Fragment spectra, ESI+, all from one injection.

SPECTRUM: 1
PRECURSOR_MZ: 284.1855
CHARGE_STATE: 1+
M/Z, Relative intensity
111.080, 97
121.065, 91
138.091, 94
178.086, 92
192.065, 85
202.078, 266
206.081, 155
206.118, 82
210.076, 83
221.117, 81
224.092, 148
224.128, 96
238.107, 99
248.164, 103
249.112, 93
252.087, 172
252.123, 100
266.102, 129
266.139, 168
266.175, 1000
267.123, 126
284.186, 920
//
Composition C15H26NO4+; not identified further. Retention time: 237 s.

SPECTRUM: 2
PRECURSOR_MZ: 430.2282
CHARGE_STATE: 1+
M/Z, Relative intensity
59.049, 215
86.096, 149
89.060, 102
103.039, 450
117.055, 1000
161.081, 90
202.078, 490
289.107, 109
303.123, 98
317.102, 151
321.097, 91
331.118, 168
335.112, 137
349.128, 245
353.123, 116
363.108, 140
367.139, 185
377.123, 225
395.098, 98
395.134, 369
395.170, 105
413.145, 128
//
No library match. No formula scored well. Small ions: 161.081 C7H13O4+, 117.055 C5H9O3+, 103.039 C4H7O3+, 89.060 C4H9O2+, 86.096 C5H12N+, 59.049 C3H7O+. Retention time: 246 s.

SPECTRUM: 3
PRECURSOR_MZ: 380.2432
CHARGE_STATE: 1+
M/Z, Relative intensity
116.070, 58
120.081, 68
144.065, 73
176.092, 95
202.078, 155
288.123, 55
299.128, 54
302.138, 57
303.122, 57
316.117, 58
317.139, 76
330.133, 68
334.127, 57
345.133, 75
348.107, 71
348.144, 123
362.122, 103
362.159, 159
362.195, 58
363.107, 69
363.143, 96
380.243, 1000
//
Ion formula probably C21H34NO5+. Another ion of the same compound would help confirm this. Retention time: 243 s.

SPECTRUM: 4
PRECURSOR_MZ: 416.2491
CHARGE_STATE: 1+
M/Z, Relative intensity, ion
59.049, 185, C3H7O+
87.044, 44, C4H7O2+
89.060, 328, C4H9O2+
117.055, 1000, C5H9O3+
133.086, 250, C6H13O3+
161.081, 107, C7H13O4+
177.112, 60, C8H17O4+
202.078, 98, 
399.223, 74, C17H35O10+
//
Tentatively COC(=O)COCCOCCOCCOCCOCCOCCOCCO or a related isomer (C17H34O10, [M+NH4]+). Likely class: Carboxylic acids and derivatives. Estimated probability 0.52. Retention time: 238 s.
Chance of each structure for C17H34O10 [M+NH4]+: COC(=O)COCCOCCOCCOCCOCCOCCOCCO, p=38% | something else, p=62%

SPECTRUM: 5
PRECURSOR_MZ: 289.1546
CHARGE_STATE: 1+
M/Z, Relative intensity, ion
86.096, 21, C5H12N+
173.096, 23, C12H13O+
187.112, 19, C13H15O+
201.091, 34, C13H13O2+
202.078, 70, 
215.107, 33, C14H15O2+
229.086, 35, C14H13O3+
229.097, 19, C13H13N2O2+
229.122, 27, C15H17O2+
242.105, 19, 
243.101, 32, C15H15O3+
243.138, 31, 
257.128, 446, C15H17N2O2+
271.097, 19, 
271.108, 25, 
271.133, 23, 
289.154, 1000, C16H21N2O3+ precursor
//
C16H21N2O3+; most likely C16H20N2O3 as [M+H]+. No structure assigned. Estimated probability 0.76. Retention time: 244 s.
Chance of each structure for C16H20N2O3 [M+H]+: COC(=O)c1ccc(C)cc1C1=NC(C)(C(C)C)C(=O)N1, p=6% | Imazamethabenz methyl (meta), COC(=O)c1cc(C)ccc1C1=NC(C)(C(C)C)C(=O)N1, p=4% | something else, p=90%

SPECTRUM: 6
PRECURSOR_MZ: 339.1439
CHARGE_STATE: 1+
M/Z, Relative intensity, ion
88.039, 346, 
173.096, 374, C12H13O+
177.091, 331, C11H13O2+
191.107, 352, C12H15O2+
202.078, 817, 
215.107, 332, C14H15O2+
219.102, 317, C13H15O3+
233.081, 326, C13H13O4+
233.117, 344, C14H17O3+
247.096, 300, C14H15O4+
261.112, 382, C15H17O4+
262.107, 671, 
275.128, 447, C16H19O4+
279.134, 305, 
280.154, 876, 
293.138, 332, C16H21O5+
303.123, 356, C17H19O5+
307.128, 788, 
321.098, 311, 
321.133, 533, C17H21O6+
321.145, 329, 
339.142, 1000, C17H23O7+ precursor
//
C17H23O7+; most likely C17H22O7 as [M+H]+. No structure assigned. Estimated probability 0.88. Retention time: 247 s.

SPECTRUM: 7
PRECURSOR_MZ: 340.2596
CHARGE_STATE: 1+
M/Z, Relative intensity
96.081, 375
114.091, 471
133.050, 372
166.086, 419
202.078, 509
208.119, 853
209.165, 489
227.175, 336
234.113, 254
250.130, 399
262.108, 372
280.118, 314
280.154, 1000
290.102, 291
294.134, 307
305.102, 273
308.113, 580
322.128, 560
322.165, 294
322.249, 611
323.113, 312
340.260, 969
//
Composition C18H34N3O3+; not identified further. A better scan would help confirm this. Retention time: 239 s.

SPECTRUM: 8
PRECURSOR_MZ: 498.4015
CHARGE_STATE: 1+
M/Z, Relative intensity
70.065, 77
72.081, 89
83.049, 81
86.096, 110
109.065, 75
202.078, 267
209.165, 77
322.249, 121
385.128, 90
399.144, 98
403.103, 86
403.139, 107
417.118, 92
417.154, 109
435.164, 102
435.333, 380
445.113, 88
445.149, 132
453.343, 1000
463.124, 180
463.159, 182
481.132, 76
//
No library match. No formula scored well. Mass differences fit C2H7N to 453.343. Small ions: 109.065 C7H9O+, 86.096 C5H12N+, 83.049 C5H7O+, 72.081 C4H10N+, 70.065 C4H8N+. Retention time: 240 s.

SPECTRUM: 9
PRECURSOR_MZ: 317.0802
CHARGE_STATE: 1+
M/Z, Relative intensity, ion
72.081, 166, C4H10N+
86.096, 108, C5H12N+
112.022, 67, C5H6NS+
140.016, 319, C6H6NOS+
143.118, 73, 
146.118, 167, 
172.043, 338, C7H10NO2S+
200.038, 1000, C8H10NO3S+
202.078, 168, 
211.112, 69, 
215.107, 60, 
228.033, 223, C9H10NO4S+
239.128, 98, 
243.102, 66, 
257.059, 490, C10H13N2O4S+
257.117, 85, 
271.097, 62, 
271.133, 99, 
285.054, 87, C11H13N2O5S+
285.124, 62, 
299.128, 77, 
317.080, 74, C12H17N2O6S+ precursor
//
C12H17N2O6S+; most likely C12H16N2O6S as [M+H]+. No structure assigned. Likely class: Carboxylic acids and derivatives. Estimated probability 0.87. Retention time: 248 s.

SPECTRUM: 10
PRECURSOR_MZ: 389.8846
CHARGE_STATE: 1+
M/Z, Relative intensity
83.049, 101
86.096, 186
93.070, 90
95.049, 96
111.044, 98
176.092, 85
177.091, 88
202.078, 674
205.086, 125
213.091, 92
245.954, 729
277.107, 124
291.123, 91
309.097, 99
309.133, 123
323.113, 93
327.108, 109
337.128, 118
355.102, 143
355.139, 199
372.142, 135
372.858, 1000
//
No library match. No formula scored well. Mass differences fit NH3 to 372.858. Small ions: 111.044 C6H7O2+, 95.049 C6H7O+, 93.070 C7H9+, 86.096 C5H12N+, 83.049 C5H7O+. Retention time: 232 s.

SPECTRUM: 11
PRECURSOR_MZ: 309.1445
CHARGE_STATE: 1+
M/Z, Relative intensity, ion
102.055, 452, C4H8NO2+
120.081, 819, C8H10N+
130.065, 94, C9H8N+
136.076, 205, C8H10NO+
163.075, 126, C10H11O2+
175.087, 229, C10H11N2O+
180.102, 1000, C10H14NO2+
200.071, 225, C12H10NO2+
202.078, 193, 
203.107, 94, C13H15O2+
204.102, 86, C12H14NO2+
231.102, 97, C14H15O3+
235.108, 159, C12H15N2O3+
245.117, 97, 
249.123, 399, C13H17N2O3+
260.092, 181, C14H14NO4+
263.128, 107, 
277.118, 201, C14H17N2O4+
291.123, 126, 
291.134, 155, C15H19N2O4+
292.118, 130, C15H18NO5+
309.145, 565, C15H21N2O5+ precursor
//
Tentatively COC(=O)CC(N)C(=O)NC(Cc1ccccc1)C(=O)OC or a related isomer (C15H20N2O5, [M+H]+). Likely class: Carboxylic acids and derivatives. Estimated probability 0.52. Retention time: 242 s.
Chance of each structure for C15H20N2O5 [M+H]+: COC(=O)CC(N)C(=O)NC(Cc1ccccc1)C(=O)OC, p=49% | something else, p=51%

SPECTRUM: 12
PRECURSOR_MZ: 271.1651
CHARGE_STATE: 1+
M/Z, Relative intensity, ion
86.096, 52, C5H12N+
98.060, 1000, C5H8NO+
123.080, 47, 
165.091, 40, C10H13O2+
193.086, 74, C11H13O3+
202.078, 157, 
207.102, 42, C12H15O3+
211.144, 645, C11H19N2O2+
253.107, 47, 
271.165, 534, C13H23N2O4+ precursor
//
Ion formula probably C13H23N2O4+. Likely class: Carboxylic acids and derivatives. Estimated probability 0.82. Retention time: 241 s.

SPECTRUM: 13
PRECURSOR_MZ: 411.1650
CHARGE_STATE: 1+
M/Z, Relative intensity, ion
173.096, 256, C12H13O+
202.078, 1000, 
215.107, 248, C14H15O2+
227.107, 248, C15H15O2+
273.112, 277, C16H17O4+
287.092, 349, 
287.128, 264, C17H19O4+
315.087, 275, C17H15O6+
315.123, 283, C18H19O5+
319.118, 275, C17H19O6+
329.139, 293, C19H21O5+
333.097, 292, C17H17O7+
333.133, 268, C18H21O6+
347.113, 394, C18H19O7+
347.149, 331, C19H23O6+
365.123, 301, C18H21O8+
375.107, 264, 
375.144, 349, C20H23O7+
379.150, 275, 
393.118, 373, 
393.154, 288, C20H25O8+
411.163, 419, C20H27O9+ precursor
//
C20H27O9+; most likely C20H26O9 as [M+H]+. No structure assigned. Estimated probability 0.82. Retention time: 245 s.

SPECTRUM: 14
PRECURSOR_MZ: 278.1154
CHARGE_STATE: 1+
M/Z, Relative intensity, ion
70.065, 118, C4H8N+
95.086, 70, C7H11+
97.065, 156, C6H9O+
115.075, 183, C6H11O2+
120.081, 244, C8H10N+
121.084, 235, 
122.096, 384, C8H12N+
125.060, 69, C7H9O2+
130.086, 794, C6H12NO2+
131.090, 498, 
182.118, 626, C10H16NO2+
202.078, 176, 
218.094, 698, C10H17ClNO2+
218.117, 62, 
232.097, 65, 
232.133, 65, 
242.139, 519, C12H20NO4+
246.112, 165, 
259.938, 158, 
260.092, 107, 
260.128, 163, 
278.115, 1000, C12H21ClNO4+ precursor
//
C12H21ClNO4+; most likely C12H20ClNO4 as [M+H]+. No structure assigned. Estimated probability 0.71. Retention time: 236 s.

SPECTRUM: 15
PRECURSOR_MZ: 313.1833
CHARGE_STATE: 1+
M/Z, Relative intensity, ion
91.054, 479, C7H7+
119.085, 423, C9H11+
123.080, 437, 
151.075, 397, C9H11O2+
156.065, 446, 
175.075, 545, 
189.091, 701, 
193.086, 407, C11H13O3+
202.078, 1000, 
203.107, 409, 
207.102, 665, C12H15O3+
217.086, 582, 
221.081, 451, 
231.102, 415, 
235.096, 788, 
249.112, 772, 
253.107, 505, 
263.091, 429, 
267.123, 580, 
277.107, 504, 
295.118, 790, 
313.185, 520, C17H29O3S+ precursor
//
Ion formula probably C17H29O3S+. A better scan would help confirm this. Estimated probability 0.82. Retention time: 246 s.

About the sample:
Source given for the study: environmental samples
Study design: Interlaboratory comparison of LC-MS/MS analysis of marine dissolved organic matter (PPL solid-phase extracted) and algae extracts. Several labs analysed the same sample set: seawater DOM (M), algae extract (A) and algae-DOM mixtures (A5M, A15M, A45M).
Run details: method: laboratory 19; extract: PPL solid-phase extraction; material: marine dissolved organic matter, PPL extract
Dataset: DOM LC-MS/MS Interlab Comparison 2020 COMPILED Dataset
